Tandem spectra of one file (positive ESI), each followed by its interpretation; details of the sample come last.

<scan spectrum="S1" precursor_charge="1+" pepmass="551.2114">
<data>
  <Peak mz="302.0792" y="23"/>
  <Peak mz="301.0734" y="35"/>
  <Peak mz="194.0920" y="36"/>
  <Peak mz="193.0888" y="286"/>
  <Peak mz="192.0757" y="67"/>
  <Peak mz="191.0701" y="637" annotation="C11H11O3+"/>
  <Peak mz="163.0776" y="126"/>
  <Peak mz="162.0639" y="129"/>
  <Peak mz="161.0597" y="999" annotation="C10H9O2+"/>
  <Peak mz="137.0607" y="29"/>
  <Peak mz="137.0249" y="91"/>
  <Peak mz="133.0650" y="401" annotation="C9H9O+"/>
  <Peak mz="131.0508" y="95"/>
  <Peak mz="115.0553" y="22"/>
  <Peak mz="105.0702" y="235" annotation="C8H9+"/>
  <Peak mz="103.0554" y="33"/>
</data>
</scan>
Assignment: Ion C27H35O12+, likely [M+H]+ of C27H34O12; structure open. (p = 0.72). RT 139 s.

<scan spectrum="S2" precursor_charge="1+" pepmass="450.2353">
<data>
  <Peak mz="434.2202" y="223"/>
  <Peak mz="433.2061" y="770" annotation="C20H33O10+ loss of NH3"/>
  <Peak mz="389.1845" y="167"/>
  <Peak mz="288.0627" y="71"/>
  <Peak mz="217.1093" y="118" annotation="C13H15NO2+•"/>
  <Peak mz="209.1921" y="49"/>
  <Peak mz="192.1613" y="57"/>
  <Peak mz="173.0838" y="230" annotation="C11H11NO+•"/>
  <Peak mz="156.0757" y="82"/>
  <Peak mz="155.0728" y="999" annotation="C11H9N+•"/>
  <Peak mz="123.1182" y="169"/>
  <Peak mz="111.0456" y="70"/>
  <Peak mz="89.0618" y="51"/>
  <Peak mz="81.0715" y="69"/>
</data>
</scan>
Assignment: Ion formula probably C20H36NO10+. Likely class: Carboxylic acids and derivatives. (p = 0.88). RT 189 s.

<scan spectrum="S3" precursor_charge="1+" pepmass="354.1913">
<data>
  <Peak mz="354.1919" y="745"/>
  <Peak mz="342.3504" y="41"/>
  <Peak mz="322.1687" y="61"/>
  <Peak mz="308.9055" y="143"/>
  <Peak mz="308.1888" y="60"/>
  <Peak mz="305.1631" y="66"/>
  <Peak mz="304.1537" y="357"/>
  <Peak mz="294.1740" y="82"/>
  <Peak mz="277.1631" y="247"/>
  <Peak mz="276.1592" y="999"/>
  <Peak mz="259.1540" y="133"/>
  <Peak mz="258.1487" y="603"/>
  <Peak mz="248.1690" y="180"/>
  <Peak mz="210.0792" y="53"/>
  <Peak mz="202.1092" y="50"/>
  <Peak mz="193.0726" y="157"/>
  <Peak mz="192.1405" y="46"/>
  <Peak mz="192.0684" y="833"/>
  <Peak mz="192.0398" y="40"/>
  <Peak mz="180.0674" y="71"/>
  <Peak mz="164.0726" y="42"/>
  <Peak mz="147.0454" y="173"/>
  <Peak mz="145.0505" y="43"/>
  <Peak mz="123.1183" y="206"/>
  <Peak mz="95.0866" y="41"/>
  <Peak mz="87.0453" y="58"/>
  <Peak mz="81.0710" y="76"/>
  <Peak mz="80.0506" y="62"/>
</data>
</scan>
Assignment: Ion C18H28NO6+, likely [M+H]+ of C18H27NO6; structure open. RT 259 s.

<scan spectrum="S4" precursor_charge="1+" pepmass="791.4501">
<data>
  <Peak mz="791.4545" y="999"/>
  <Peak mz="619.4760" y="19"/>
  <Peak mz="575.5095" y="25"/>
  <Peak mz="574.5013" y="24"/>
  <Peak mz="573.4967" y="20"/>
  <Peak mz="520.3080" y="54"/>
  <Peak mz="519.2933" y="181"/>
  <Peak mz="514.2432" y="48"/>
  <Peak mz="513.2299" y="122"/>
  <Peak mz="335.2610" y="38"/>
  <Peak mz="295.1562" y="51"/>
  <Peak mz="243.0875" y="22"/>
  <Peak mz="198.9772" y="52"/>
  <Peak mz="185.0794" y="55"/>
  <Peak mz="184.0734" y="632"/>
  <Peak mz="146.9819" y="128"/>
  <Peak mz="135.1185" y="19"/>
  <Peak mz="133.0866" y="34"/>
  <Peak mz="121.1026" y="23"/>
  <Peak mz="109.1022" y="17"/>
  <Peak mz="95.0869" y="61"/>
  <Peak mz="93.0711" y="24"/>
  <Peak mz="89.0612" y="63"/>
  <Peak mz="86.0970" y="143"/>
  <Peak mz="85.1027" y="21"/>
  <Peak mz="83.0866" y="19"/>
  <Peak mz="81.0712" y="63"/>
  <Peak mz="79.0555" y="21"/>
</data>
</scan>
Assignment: Small ions: 133.0866 C6H13O3+, 86.0970 C5H12N+. No confident formula. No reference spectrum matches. RT 336 s.

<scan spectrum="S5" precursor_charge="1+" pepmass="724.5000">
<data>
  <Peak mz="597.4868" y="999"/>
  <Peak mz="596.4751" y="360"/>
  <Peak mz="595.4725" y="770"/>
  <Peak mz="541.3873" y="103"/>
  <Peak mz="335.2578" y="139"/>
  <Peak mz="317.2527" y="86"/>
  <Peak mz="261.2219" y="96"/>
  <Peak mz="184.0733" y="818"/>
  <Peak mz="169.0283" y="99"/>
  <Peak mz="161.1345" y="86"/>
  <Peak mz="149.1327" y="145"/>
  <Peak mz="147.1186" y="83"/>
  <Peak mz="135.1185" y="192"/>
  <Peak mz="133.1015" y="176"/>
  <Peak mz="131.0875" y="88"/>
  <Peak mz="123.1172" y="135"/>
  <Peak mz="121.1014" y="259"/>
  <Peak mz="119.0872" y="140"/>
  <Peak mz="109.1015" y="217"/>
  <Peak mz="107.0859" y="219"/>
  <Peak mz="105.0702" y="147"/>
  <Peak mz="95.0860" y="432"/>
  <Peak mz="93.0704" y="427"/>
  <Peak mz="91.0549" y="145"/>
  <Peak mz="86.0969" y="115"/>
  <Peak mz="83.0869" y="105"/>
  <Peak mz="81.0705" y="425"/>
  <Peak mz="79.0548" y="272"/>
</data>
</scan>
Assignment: Small ions: 149.1327 C11H17+, 133.1015 C10H13+, 123.1172 C9H15+, 121.1014 C9H13+, 109.1015 C8H13+, 107.0859 C8H11+, 105.0702 C8H9+, 95.0860 C7H11+, 93.0704 C7H9+, 91.0549 C7H7+, 86.0969 C5H12N+, 81.0705 C6H9+, 79.0548 C6H7+. No confident formula. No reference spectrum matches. RT 337 s.

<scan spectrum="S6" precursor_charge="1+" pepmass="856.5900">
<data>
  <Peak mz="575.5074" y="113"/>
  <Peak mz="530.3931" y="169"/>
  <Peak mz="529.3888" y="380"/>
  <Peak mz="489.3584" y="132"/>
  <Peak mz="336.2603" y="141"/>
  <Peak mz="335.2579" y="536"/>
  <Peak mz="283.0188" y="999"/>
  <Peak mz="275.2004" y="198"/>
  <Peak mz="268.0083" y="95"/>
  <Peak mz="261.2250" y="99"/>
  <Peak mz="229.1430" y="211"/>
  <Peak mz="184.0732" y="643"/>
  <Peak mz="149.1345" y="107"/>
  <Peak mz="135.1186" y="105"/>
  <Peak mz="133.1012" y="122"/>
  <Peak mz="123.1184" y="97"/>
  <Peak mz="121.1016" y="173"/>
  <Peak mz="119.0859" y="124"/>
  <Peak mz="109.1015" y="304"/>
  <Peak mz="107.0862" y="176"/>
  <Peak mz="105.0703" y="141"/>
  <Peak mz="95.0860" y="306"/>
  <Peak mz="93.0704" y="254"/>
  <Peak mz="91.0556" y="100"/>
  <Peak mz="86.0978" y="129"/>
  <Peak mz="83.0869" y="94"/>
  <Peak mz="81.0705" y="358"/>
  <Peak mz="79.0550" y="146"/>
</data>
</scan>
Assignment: Small ions: 133.1012 C10H13+, 121.1016 C9H13+, 119.0859 C9H11+, 109.1015 C8H13+, 107.0862 C8H11+, 105.0703 C8H9+, 95.0860 C7H11+, 93.0704 C7H9+, 81.0705 C6H9+, 79.0550 C6H7+. No confident formula. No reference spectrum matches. RT 337 s.

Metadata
Sample origin: Zea mays
MS platform: Q-Exactive
Study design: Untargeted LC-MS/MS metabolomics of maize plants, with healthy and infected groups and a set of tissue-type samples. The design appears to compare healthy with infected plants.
Health: healthy
Method: Q-Exactive LC-MS/MS
Dataset: 3D-Maize I
